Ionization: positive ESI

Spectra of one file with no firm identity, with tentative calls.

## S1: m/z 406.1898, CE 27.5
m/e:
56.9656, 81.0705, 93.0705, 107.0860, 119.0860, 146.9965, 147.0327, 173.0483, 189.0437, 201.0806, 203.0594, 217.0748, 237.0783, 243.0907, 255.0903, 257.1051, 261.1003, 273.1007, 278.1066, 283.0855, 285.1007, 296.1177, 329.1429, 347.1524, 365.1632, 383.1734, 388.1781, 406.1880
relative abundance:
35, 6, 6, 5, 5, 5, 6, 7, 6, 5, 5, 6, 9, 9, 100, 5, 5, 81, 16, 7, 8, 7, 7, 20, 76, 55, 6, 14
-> Likely metal adduct ion. (p = 0.67)

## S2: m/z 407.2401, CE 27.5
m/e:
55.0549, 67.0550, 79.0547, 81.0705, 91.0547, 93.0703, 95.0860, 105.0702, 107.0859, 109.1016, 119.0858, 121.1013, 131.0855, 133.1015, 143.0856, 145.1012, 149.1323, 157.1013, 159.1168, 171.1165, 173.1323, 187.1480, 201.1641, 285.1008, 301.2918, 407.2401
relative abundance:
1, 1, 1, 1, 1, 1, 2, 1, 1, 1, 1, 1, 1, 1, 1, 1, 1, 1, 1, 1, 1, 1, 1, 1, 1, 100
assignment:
C4H7+, C5H7+, C6H7+, C6H9+, C7H7+, C7H9+, C7H11+, C8H9+, C8H11+, C8H13+, C9H11+, C9H13+, C10H11+, C10H13+, C11H11+, C11H13+, C11H17+, C12H13+, C12H15+, C13H15+, C13H17+, C14H19+, C15H21+, -, -, precursor
-> Ion C21H36NaO6+, likely [M+Na]+ of C21H36O6; structure open. (p = 0.87)

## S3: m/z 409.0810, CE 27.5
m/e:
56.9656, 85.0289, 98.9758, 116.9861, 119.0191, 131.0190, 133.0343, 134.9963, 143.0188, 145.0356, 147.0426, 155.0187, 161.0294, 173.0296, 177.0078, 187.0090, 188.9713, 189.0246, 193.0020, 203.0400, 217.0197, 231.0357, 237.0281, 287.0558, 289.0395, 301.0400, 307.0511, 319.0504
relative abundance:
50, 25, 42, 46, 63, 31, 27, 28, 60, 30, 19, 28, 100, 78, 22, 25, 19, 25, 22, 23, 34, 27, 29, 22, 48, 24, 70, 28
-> Low-mass fragments fit 85.0289 C4H5O2+. Tentative formulas, best first: C16H17N4O7S+ (71% of fragment height). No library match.

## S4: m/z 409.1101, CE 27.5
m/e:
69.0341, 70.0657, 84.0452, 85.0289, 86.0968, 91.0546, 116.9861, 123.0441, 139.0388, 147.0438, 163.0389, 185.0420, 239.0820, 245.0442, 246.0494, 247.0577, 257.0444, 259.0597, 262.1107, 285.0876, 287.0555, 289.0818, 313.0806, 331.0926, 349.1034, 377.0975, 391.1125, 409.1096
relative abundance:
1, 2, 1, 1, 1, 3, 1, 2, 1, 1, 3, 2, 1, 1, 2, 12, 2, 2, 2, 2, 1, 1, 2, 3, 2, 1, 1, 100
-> Precursor loses C6H10O5 to 247.0577. Low-mass fragments fit 139.0388 C7H7O3+, 123.0441 C7H7O2+, 91.0546 C7H7+, 86.0968 C5H12N+, 85.0289 C4H5O2+. No confident formula. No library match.

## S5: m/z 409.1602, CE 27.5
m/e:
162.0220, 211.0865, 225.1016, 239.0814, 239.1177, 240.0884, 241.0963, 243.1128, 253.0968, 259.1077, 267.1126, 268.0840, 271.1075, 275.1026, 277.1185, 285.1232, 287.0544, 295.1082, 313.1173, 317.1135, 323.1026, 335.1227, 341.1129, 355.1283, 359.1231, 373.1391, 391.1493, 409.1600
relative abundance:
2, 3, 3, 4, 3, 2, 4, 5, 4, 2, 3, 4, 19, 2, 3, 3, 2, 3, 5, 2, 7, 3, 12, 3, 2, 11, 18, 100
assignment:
-, C13H11N2O+, C14H13N2O+, -, C15H15N2O+, -, C14H13N2O2+, C14H15N2O2+, -, C14H15N2O3+, C16H15N2O2+, -, C15H15N2O3+, C14H15N2O4+, C14H17N2O4+, C16H17N2O3+, -, C17H15N2O3+, -, C16H17N2O5+ (loss of C3H8O3), C18H15N2O4+ (loss of CH10O4), C16H19N2O6+ (loss of C3H6O2), C18H17N2O5+ (loss of CH8O3), C19H19N2O5+ (loss of 3 H2O), C18H19N2O6+ (loss of CH6O2), C19H21N2O6+ (loss of 2 H2O), C19H23N2O7+ (loss of H2O), precursor
-> Tentative composition C19H25N2O8+. (p = 0.81)

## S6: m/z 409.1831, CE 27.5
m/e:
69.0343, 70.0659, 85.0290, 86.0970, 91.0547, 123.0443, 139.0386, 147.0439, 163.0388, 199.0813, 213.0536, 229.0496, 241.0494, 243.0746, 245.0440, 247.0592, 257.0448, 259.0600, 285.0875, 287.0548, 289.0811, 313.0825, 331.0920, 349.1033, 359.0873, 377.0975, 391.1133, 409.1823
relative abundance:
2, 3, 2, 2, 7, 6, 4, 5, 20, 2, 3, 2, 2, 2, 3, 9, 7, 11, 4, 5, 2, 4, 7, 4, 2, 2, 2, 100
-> Low-mass fragments fit 139.0386 C7H7O3+, 123.0443 C7H7O2+, 91.0547 C7H7+, 86.0970 C5H12N+, 85.0290 C4H5O2+. No confident formula. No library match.

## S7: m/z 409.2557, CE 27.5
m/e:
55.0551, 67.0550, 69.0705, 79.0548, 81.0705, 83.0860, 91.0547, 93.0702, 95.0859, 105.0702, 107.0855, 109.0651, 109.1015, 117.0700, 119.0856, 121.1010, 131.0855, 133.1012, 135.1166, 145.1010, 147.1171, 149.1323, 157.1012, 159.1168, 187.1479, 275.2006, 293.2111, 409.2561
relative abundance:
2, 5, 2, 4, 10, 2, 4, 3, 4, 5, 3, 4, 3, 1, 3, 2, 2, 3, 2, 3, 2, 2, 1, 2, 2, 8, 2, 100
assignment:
C4H7+, C5H7+, C5H9+, C6H7+, C6H9+, C6H11+, C7H7+, C7H9+, C7H11+, C8H9+, C8H11+, C7H9O+, C8H13+, C9H9+, C9H11+, C9H13+, C10H11+, C10H13+, C10H15+, C11H13+, C11H15+, C11H17+, C12H13+, C12H15+, C14H19+, C18H27O2+, C18H29O3+, precursor
-> Tentative composition C21H38NaO6+. (p = 0.50)

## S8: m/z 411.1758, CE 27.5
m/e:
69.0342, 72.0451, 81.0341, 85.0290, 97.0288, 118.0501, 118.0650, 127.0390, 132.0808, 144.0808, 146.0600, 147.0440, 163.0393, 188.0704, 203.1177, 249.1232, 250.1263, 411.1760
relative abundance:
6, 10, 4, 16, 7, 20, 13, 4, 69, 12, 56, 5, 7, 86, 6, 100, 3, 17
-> Precursor loses C6H10O5 to 249.1232. Tentative formulas, best first: C19H27N2O8+ (88% of fragment height). Top candidate: [M+H]+ of C19H26N2O8. Under C19H27N2O8+: peaks explained: 249.1232 C13H17N2O3+, 203.1177 C12H15N2O+, 188.0704 C11H10NO2+, 163.0393 C9H7O3+, 147.0440 C9H7O2+, 146.0600 C9H8NO+, 144.0808 C10H10N+, 132.0808 C9H10N+, 118.0650 C8H8N+, 118.0501 C4H8NO3+, 97.0288 C5H5O2+, 85.0290 C4H5O2+, 72.0451 C3H6NO+, 69.0342 C4H5O+. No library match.

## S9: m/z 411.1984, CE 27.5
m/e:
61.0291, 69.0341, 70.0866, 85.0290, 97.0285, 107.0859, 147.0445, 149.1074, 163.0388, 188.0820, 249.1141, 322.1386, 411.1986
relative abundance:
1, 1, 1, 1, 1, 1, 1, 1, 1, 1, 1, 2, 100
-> Low-mass fragments fit 149.1074 C9H13N2+, 107.0859 C8H11+, 97.0285 C5H5O2+, 85.0290 C4H5O2+. No confident formula. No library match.

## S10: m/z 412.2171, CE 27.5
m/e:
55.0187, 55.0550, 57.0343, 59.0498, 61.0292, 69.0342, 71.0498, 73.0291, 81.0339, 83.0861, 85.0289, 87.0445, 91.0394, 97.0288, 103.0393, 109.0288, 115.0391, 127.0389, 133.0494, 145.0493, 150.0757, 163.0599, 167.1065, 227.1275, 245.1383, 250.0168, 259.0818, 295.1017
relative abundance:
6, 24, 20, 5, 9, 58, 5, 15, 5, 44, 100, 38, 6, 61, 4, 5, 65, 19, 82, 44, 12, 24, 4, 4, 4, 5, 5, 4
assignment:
C3H3O+, C4H7+, C3H5O+, C3H7O+, C2H5O2+, C4H5O+, C4H7O+, C3H5O2+, C5H5O+, C6H11+, C4H5O2+, C4H7O2+, C3H7O3+, C5H5O2+, -, C6H5O2+, C5H7O3+, C6H7O3+, C5H9O4+, C6H9O4+, C5H12NO4+, C6H11O5+, C10H15O2+, -, -, -, -, -
-> Tentatively CC(C)=CCCOC1OC(COC2OCC(O)(CO)C2O)C(O)C(O)C1O or a related isomer (C17H30O10, [M+NH4]+). (p = 0.52)

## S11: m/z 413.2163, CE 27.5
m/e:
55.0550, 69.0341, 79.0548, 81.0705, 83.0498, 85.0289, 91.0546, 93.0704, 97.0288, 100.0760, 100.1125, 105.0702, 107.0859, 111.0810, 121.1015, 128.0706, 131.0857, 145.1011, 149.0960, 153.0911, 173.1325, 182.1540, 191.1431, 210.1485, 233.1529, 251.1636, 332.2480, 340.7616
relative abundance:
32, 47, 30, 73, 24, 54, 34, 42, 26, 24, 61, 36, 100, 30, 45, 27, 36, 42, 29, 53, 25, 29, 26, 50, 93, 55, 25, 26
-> Precursor loses C6H10O5 to 251.1636, C6H12O6 to 233.1529. Low-mass fragments fit 173.1325 C13H17+, 149.0960 C10H13O+, 145.1011 C11H13+, 131.0857 C10H11+, 128.0706 C6H10NO2+, 121.1015 C9H13+, 111.0810 C7H11O+, 107.0859 C8H11+, 105.0702 C8H9+, 100.1125 C6H14N+, 100.0760 C5H10NO+, 97.0288 C5H5O2+, 93.0704 C7H9+, 91.0546 C7H7+, 85.0289 C4H5O2+, 83.0498 C5H7O+, 79.0548 C6H7+. No confident formula. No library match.

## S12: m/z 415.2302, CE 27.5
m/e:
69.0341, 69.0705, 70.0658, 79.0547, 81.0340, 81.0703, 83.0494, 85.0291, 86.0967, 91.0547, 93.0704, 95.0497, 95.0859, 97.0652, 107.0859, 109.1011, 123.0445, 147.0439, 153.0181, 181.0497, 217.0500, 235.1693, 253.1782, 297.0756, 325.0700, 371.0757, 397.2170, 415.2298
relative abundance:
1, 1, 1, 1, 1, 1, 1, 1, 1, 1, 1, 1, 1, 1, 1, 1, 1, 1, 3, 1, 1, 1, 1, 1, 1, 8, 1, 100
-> Precursor loses C6H10O5 to 253.1782. Low-mass fragments fit 123.0445 C7H7O2+, 109.1011 C8H13+, 107.0859 C8H11+, 97.0652 C6H9O+, 95.0859 C7H11+, 95.0497 C6H7O+, 93.0704 C7H9+, 91.0547 C7H7+, 86.0967 C5H12N+, 83.0494 C5H7O+, 81.0703 C6H9+, 81.0340 C5H5O+, 79.0547 C6H7+. No confident formula. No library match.

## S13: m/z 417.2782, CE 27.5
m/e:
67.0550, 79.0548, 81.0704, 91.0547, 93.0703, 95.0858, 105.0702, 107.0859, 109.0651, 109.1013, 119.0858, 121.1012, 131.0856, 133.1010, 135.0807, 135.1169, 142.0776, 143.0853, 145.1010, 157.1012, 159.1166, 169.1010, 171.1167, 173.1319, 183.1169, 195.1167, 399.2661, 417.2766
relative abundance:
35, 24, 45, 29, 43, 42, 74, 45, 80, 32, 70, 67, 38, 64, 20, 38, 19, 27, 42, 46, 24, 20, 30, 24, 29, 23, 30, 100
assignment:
C5H7+, C6H7+, C6H9+, C7H7+, C7H9+, C7H11+, C8H9+, C8H11+, C7H9O+, C8H13+, C9H11+, C9H13+, C10H11+, C10H13+, C9H11O+, C10H15+, C11H10+•, C11H11+, C11H13+, C12H13+, C12H15+, C13H13+, C13H15+, C13H17+, C14H15+, C15H15+, -, precursor
-> Tentative composition C29H37O2+. (p = 0.77)

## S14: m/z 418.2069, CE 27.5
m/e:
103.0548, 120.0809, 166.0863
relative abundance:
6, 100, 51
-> Tentative formulas, best first: C19H32NO9+ (85% of fragment height). Top candidate: [M+NH4]+ of C19H28O9. Under C19H32NO9+: fragments: 166.0863 C9H12NO2+, 103.0548 C8H7+. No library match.

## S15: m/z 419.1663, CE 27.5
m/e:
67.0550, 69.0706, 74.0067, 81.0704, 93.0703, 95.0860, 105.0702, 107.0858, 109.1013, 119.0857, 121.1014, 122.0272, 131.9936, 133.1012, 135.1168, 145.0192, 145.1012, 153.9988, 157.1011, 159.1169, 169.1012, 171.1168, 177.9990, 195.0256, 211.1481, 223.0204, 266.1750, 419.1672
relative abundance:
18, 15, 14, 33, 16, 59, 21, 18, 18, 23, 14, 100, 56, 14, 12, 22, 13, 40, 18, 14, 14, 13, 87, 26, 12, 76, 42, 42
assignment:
C5H7+, C5H9+, C2H4NS+, C6H9+, C7H9+, C7H11+, C8H9+, C8H11+, C8H13+, C9H11+, C9H13+, C3H8NO2S+, -, C10H13+, C10H15+, -, C11H13+, C3H8NO2S2+, C12H13+, C12H15+, C13H13+, C13H15+, C5H8NO2S2+, -, C16H19+, -, C15H24NO3+, precursor
-> Tentative composition C18H31N2O5S2+. (p = 0.58).
Candidates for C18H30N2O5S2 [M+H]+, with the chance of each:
  CCCC1CCCCCCC(O)C(=O)NC2CSSCC(NC2=O)C(=O)O1, p=32%
  CCCC1CCCCCC(O)CC(=O)NC2CSSCC(NC2=O)C(=O)O1, p=9%
  not listed, p=59%

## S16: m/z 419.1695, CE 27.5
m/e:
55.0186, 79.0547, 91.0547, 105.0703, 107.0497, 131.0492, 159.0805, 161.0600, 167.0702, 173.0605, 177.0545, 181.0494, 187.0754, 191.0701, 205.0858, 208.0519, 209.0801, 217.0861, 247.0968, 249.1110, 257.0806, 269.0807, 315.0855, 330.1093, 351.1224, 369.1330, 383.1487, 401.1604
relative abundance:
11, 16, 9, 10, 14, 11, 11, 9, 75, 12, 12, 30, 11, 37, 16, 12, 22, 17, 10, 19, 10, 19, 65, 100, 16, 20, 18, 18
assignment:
C3H3O+, C6H7+, C7H7+, C8H9+, C7H7O+, C9H7O+, C11H11O+, C10H9O2+, C9H11O3+, C11H9O2+, C10H9O3+, C9H9O4+, C12H11O2+, C11H11O3+, C12H13O3+, C14H8O2+•, C11H13O4+, C13H13O3+, C14H15O4+, -, C15H13O4+, C16H13O4+, C17H15O6+, C18H18O6+•, C21H19O5+ (loss of CH8O3), C21H21O6+ (loss of CH6O2), C22H23O6+ (loss of 2 H2O), C22H25O7+ (loss of H2O)
-> [M+H]+ of C22H26O8; probably syringaresinol, COc1cc(C2OCC3C(c4cc(OC)c(O)c(OC)c4)OCC23)cc(OC)c1O or a near isomer. (p = 0.78).
Candidates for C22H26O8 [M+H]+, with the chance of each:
  syringaresinol, COc1cc(C2OCC3C(c4cc(OC)c(O)c(OC)c4)OCC23)cc(OC)c1O, p=48%
  not listed, p=52%

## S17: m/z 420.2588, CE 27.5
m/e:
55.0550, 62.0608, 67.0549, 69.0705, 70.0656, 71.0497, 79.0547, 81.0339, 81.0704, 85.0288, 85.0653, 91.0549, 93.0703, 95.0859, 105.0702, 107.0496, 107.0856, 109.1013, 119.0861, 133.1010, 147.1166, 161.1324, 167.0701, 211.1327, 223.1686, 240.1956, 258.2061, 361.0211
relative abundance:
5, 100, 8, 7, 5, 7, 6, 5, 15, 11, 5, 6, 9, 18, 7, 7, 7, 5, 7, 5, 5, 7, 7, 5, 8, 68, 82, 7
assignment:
C4H7+, C2H8NO+, C5H7+, C5H9+, C4H8N+, C4H7O+, C6H7+, C5H5O+, C6H9+, C4H5O2+, C5H9O+, C7H7+, C7H9+, C7H11+, C8H9+, C7H7O+, C8H11+, C8H13+, C9H11+, C10H13+, C11H15+, C12H17+, C9H11O3+, C12H19O3+, C14H23O2+, C14H26NO2+, C14H28NO3+, -
-> Tentative composition C20H38NO8+. (p = 0.66)

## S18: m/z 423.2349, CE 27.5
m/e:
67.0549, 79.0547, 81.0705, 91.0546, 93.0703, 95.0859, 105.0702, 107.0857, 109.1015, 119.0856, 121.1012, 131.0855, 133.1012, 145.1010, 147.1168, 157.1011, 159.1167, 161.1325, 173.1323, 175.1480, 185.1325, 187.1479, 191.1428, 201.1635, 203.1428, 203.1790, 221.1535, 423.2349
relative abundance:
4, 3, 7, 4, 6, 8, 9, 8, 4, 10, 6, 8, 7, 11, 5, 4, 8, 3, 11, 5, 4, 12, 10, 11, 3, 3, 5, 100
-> Low-mass fragments fit 173.1323 C13H17+, 161.1325 C12H17+, 159.1167 C12H15+, 157.1011 C12H13+, 147.1168 C11H15+, 145.1010 C11H13+, 133.1012 C10H13+, 131.0855 C10H11+, 121.1012 C9H13+, 119.0856 C9H11+, 109.1015 C8H13+, 107.0857 C8H11+, 105.0702 C8H9+, 95.0859 C7H11+, 93.0703 C7H9+, 91.0546 C7H7+, 81.0705 C6H9+, 79.0547 C6H7+. Tentative formulas, best first: C21H36NaO7+ (96% of fragment height). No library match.

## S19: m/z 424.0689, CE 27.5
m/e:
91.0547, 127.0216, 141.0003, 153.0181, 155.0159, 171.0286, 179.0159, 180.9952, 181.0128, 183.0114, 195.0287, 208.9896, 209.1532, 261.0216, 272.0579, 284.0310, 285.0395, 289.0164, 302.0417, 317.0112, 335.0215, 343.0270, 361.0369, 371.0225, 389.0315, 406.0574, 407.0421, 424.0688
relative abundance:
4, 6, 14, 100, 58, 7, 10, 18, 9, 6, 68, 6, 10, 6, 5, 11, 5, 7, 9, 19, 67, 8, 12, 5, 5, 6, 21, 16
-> Precursor loses NH3 to 407.0421. Tentative formulas, best first: C10H22N3O11S2+ (96% of fragment height). Under C10H22N3O11S2+: fragments: 407.0421 C10H19N2O11S2+, 406.0574 C10H20N3O10S2+, 389.0315 C10H17N2O10S2+, 371.0225 C10H15N2O9S2+, 361.0369 C9H17N2O9S2+, 343.0270 C9H15N2O8S2+, 335.0215 C7H15N2O9S2+, 317.0112 C7H13N2O8S2+, 289.0164 C6H13N2O7S2+, 285.0395 C7H13N2O8S+, 261.0216 C5H13N2O6S2+, 208.9896 C9H5O4S+, 195.0287 C9H7O5+, 183.0114 C8H7O3S+, 181.0128 C8H5O5+, 180.9952 C8H5O3S+, 179.0159 C9H7O2S+, 171.0286 C7H7O5+, 155.0159 C7H7O2S+, 153.0181 C7H5O4+, 141.0003 C6H5O2S+, 127.0216 C6H7OS+, 91.0547 C7H7+. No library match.
